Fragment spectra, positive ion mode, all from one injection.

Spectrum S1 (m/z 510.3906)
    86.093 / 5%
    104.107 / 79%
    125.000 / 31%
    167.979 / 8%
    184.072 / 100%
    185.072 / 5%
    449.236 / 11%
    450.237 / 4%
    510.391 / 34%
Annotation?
Likely the lipid LPC O-18:0 (C26H56NO6P, [M+H]+). Estimated probability 0.74. Retention time: 7.5 min.
Peak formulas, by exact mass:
- 510.391 = C26H57NO6P+ (precursor)
- 125.000 = C2H6O4P+
- 104.107 = C5H14NO+

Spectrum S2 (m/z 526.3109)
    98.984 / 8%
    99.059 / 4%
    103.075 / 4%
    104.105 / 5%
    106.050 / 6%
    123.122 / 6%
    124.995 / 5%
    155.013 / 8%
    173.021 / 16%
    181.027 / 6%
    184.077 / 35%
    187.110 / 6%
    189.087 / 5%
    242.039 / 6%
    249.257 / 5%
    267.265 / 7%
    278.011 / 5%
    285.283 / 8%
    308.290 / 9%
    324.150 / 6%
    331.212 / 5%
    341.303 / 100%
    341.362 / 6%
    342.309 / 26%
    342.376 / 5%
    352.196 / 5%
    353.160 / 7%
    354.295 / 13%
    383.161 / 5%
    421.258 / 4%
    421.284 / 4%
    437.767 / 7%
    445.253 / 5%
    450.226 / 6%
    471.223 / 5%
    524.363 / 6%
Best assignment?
Tentatively the lipid LPS 18:0 (C24H48NO9P, [M+H]+). Estimated probability 0.52. Retention time: 7.6 min.
Peak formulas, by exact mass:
- 445.253 = C19H42O9P+
- 421.258 = C24H37O6+
- 341.303 = C21H41O3+
- 331.212 = C17H31O6+
- 267.265 = C18H35O+
- 249.257 = C18H33+
- 187.110 = C13H15O+
- 173.021 = C3H10O6P+
- 106.050 = C3H8NO3+
- 103.075 = C5H11O2+
- 98.984 = H4O4P+

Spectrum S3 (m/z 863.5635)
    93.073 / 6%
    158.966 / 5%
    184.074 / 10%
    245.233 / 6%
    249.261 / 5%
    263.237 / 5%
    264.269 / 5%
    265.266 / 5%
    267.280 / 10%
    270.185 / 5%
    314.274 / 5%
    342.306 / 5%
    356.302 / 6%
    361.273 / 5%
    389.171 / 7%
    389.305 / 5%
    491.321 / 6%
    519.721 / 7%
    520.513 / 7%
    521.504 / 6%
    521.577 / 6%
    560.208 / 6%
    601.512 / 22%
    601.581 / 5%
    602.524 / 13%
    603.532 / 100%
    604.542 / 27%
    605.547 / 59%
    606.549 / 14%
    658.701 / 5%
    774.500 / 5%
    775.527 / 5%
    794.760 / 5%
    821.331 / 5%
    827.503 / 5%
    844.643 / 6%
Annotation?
Likely the lipid PI 36:2 (C45H83O13P, [M+H]+). Estimated probability 0.75. Retention time: 7.6 min.
Peak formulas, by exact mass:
- 605.547 = C39H73O4+
- 603.532 = C39H71O4+
- 521.504 = C38H65+
- 491.321 = C25H47O9+
- 389.305 = C25H41O3+
- 361.273 = C23H37O3+
- 263.237 = C18H31O+

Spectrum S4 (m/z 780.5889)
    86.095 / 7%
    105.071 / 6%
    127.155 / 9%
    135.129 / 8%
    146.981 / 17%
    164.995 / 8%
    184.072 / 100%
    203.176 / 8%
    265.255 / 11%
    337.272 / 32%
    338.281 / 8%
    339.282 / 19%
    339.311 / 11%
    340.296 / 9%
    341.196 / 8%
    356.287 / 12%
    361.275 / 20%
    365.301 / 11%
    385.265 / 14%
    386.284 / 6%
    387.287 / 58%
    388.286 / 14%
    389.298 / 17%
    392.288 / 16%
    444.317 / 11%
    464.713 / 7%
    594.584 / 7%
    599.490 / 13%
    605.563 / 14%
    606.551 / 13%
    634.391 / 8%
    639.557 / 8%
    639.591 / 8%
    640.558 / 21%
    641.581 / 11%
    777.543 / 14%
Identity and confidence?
Ion formula probably C45H83NO7P+. Class: Glycerophospholipids. Estimated probability 0.75. Retention time: 7.6 min.
Peak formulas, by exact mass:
- 392.288 = C20H43NO4P+
- 388.286 = C24H38NO3+
- 387.287 = C25H39O3+
- 361.275 = C23H37O3+
- 337.272 = C21H37O3+
- 164.995 = C4H6O5P+
- 86.095 = C5H12N+

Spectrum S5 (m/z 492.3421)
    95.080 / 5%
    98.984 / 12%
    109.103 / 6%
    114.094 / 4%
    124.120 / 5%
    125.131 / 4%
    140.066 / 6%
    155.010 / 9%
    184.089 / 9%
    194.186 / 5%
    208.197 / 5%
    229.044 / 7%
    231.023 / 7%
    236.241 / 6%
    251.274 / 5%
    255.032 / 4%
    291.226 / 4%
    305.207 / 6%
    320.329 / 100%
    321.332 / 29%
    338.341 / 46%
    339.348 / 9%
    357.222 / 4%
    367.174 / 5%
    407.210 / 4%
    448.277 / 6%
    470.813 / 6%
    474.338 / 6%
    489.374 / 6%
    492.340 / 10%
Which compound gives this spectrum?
Likely the lipid LPE O-20:2 (C25H50NO6P, [M+H]+). Estimated probability 0.83. Retention time: 7.6 min.
Peak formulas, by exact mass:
- 492.340 = C25H51NO6P+ (precursor)
- 448.277 = C22H43NO6P+
- 338.341 = C22H44NO+
- 320.329 = C22H42N+
- 251.274 = C18H35+
- 155.010 = C3H8O5P+
- 125.131 = C9H17+
- 98.984 = H4O4P+

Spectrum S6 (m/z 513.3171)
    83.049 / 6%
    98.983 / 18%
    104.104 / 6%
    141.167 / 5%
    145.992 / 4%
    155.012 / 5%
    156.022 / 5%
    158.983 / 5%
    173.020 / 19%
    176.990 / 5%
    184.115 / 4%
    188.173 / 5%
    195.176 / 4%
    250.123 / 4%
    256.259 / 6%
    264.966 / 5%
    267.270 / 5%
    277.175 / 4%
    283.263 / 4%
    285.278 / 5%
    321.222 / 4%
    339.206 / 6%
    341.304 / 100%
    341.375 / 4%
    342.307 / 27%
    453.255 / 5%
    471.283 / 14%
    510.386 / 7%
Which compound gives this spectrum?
Tentatively the lipid LPG 18:0 (C24H49O9P, [M+H]+). Estimated probability 0.52. Retention time: 7.7 min.
Peak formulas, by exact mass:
- 341.304 = C21H41O3+
- 285.278 = C18H37O2+
- 283.263 = C18H35O2+
- 173.020 = C3H10O6P+
- 158.983 = C5H4O4P+
- 98.983 = H4O4P+
- 83.049 = C5H7O+

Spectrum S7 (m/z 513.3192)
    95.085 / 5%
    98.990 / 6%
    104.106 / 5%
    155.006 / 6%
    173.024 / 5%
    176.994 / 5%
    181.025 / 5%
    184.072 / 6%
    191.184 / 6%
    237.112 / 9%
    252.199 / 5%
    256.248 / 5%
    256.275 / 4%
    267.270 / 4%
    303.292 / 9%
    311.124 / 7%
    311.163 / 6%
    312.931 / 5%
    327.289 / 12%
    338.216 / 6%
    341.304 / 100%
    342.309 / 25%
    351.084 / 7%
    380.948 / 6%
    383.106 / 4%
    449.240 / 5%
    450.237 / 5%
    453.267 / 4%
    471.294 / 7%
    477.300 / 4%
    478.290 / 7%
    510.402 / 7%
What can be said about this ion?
Tentatively the lipid LPG 18:0 (C24H49O9P, [M+H]+). Estimated probability 0.52. Retention time: 7.7 min.
Peak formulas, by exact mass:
- 477.300 = C24H46O7P+
- 341.304 = C21H41O3+
- 327.289 = C20H39O3+
- 311.163 = C13H28O6P+
- 311.124 = C12H24O7P+
- 267.270 = C18H35O+
- 237.112 = C13H17O4+
- 181.025 = C5H10O5P+
- 176.994 = C5H6O5P+
- 95.085 = C7H11+

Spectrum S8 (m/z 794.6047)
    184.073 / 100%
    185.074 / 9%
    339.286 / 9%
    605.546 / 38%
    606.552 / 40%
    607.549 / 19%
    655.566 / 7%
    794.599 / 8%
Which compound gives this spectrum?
Ion formula probably C44H86NNaO7P+. Another ion of the same compound would help confirm this. Estimated probability 0.65. Retention time: 7.8 min.

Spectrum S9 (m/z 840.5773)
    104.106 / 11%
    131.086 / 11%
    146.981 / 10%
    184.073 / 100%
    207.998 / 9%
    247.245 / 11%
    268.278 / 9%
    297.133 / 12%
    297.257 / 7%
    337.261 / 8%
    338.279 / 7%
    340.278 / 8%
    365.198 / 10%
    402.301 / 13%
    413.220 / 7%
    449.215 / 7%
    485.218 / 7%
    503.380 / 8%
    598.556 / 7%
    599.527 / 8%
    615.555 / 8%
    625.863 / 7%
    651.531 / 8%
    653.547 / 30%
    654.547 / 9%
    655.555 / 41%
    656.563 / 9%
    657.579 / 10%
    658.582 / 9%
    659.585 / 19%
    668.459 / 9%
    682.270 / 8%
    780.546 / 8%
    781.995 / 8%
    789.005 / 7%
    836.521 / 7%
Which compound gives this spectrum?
Ion formula probably C46H83NO10P+. Class: Glycerophospholipids. Estimated probability 0.58. Retention time: 7.9 min.
Peak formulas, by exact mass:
- 780.546 = C44H79NO8P+
- 668.459 = C37H67NO7P+
- 657.579 = C43H77O4+
- 615.555 = C37H75O6+
- 598.556 = C40H72NO2+
- 413.220 = C25H34O3P+
- 402.301 = C25H40NO3+
- 338.279 = C17H41NO3P+
- 297.257 = C22H33+
- 297.133 = C15H21O6+
- 131.086 = C10H11+
- 104.106 = C5H14NO+

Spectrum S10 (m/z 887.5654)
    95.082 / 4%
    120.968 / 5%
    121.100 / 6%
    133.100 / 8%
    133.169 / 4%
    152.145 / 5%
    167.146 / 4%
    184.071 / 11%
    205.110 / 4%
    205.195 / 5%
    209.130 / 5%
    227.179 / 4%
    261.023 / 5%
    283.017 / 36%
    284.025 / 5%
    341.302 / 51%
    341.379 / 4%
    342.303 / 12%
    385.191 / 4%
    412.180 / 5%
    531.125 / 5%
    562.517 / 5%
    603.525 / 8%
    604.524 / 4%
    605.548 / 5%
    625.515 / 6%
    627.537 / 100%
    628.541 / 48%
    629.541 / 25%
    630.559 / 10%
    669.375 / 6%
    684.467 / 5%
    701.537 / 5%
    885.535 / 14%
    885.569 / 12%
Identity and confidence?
C47H84O13P+; most likely C47H83O13P as [M+H]+. No structure assigned. Class: Glycerophospholipids. This scan alone may not settle the call. Estimated probability 0.75. Retention time: 7.9 min.
Peak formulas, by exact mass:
- 669.375 = C35H58O10P+
- 627.537 = C41H71O4+
- 605.548 = C39H73O4+
- 341.379 = C23H49O+
- 341.302 = C21H41O3+
- 283.017 = C15H8O4P+
- 261.023 = C9H9O9+
- 227.179 = C17H23+
- 209.130 = C9H22O3P+
- 205.195 = C15H25+
- 133.100 = C10H13+
- 121.100 = C9H13+
- 120.968 = C2H2O4P+

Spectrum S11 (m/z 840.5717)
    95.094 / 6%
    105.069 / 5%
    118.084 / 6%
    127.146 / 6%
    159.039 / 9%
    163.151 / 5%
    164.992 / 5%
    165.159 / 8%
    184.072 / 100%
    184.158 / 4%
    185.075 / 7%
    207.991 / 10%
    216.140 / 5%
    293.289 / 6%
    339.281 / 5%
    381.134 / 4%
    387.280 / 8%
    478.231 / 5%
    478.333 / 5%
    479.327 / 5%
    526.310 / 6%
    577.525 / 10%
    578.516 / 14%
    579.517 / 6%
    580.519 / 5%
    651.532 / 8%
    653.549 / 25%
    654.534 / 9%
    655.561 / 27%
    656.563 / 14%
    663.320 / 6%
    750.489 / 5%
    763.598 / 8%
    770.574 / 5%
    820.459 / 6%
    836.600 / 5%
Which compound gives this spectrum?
C46H83NO10P+; most likely C46H82NO10P as [M+H]+. No structure assigned. Class: Glycerophospholipids. Estimated probability 0.91. Retention time: 8.0 min.
Peak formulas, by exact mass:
- 578.516 = C36H68NO4+
- 577.525 = C34H74O4P+
- 526.310 = C24H49NO9P+
- 479.327 = C28H48O4P+
- 381.134 = C22H21O6+
- 105.069 = C8H9+

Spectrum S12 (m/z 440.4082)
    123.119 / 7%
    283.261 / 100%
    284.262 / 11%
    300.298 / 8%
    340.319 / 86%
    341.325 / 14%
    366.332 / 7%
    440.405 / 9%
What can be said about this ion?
C27H54NO3+; most likely C27H53NO3 as [M+H]+. No structure assigned. This scan alone may not settle the call. Estimated probability 0.91. Retention time: 8.0 min.
Structure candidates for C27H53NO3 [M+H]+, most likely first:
- CCCCCCCCCCCCCCCC(=O)OCCN1C(C)(C)CC(O)CC1(C)C (in silico): 0.18
- not listed: 0.82
Peak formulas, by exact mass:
- 440.405 = C27H54NO3+ (precursor)
- 340.319 = C21H42NO2+
- 283.261 = C18H35O2+

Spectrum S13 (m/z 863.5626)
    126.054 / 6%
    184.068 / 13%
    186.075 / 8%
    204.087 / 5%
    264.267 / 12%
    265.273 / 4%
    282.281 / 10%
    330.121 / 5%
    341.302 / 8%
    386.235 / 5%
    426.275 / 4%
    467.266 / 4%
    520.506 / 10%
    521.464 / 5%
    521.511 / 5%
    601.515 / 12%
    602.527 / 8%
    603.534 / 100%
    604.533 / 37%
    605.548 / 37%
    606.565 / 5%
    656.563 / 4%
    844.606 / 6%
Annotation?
C45H84O13P+; most likely C45H83O13P as [M+H]+. No structure assigned. Class: Glycerophospholipids. Estimated probability 0.78. Retention time: 8.1 min.
Peak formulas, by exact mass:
- 605.548 = C39H73O4+
- 603.534 = C39H71O4+
- 601.515 = C39H69O4+
- 521.464 = C30H66O4P+
- 341.302 = C21H41O3+

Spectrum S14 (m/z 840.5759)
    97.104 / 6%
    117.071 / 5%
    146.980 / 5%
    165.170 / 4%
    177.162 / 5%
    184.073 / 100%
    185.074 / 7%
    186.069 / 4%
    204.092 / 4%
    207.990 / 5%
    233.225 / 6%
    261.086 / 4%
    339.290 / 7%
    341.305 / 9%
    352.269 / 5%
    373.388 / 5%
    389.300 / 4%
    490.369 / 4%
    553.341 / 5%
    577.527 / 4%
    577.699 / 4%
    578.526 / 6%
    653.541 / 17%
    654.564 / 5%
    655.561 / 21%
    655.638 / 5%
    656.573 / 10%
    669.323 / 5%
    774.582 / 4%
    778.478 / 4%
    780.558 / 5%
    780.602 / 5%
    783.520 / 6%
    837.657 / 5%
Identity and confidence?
C46H83NO10P+; most likely C46H82NO10P as [M+H]+. No structure assigned. Class: Glycerophospholipids. Estimated probability 0.97. Retention time: 8.1 min.
Peak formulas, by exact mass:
- 783.520 = C43H76O10P+
- 656.573 = C39H79NO4P+
- 655.638 = C45H83O2+
- 654.564 = C39H76NO6+
- 577.527 = C34H74O4P+
- 352.269 = C17H38NO6+
- 341.305 = C21H41O3+
- 339.290 = C21H39O3+
- 261.086 = C11H18O5P+
- 233.225 = C17H29+
- 177.162 = C13H21+

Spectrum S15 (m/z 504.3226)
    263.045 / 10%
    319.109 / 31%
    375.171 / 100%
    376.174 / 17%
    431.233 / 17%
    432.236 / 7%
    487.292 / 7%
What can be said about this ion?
[M+NH4]+ of C29H43O4P; best candidate, uncertain: CC(C)(C)c1cc2c(c(C(C)(C)C)c1)OP(=O)(O)Oc1c(cc(C(C)(C)C)cc1C(C)(C)C)C2. Estimated probability 0.61. Retention time: 8.2 min.
Structure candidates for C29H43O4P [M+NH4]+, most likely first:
- CC(C)(C)c1cc2c(c(C(C)(C)C)c1)OP(=O)(O)Oc1c(cc(C(C)(C)C)cc1C(C)(C)C)C2: 0.61
- not listed: 0.39
Peak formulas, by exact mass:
- 487.292 = C29H44O4P+
- 431.233 = C25H36O4P+
- 375.171 = C21H28O4P+
- 319.109 = C17H20O4P+
- 263.045 = C13H12O4P+

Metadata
Organism: Homo sapiens
Mass spectrometer: maXis
Preparation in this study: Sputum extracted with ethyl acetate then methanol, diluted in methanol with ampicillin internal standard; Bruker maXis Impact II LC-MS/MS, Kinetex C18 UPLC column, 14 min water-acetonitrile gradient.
Run details: material: sputum; clinical group: cystic fibrosis; method: Bruker maXis Impact II, C18 reversed-phase LC-MS/MS; extract: ethyl acetate and methanol
Data set: Longitudinal CF Sputum Samples
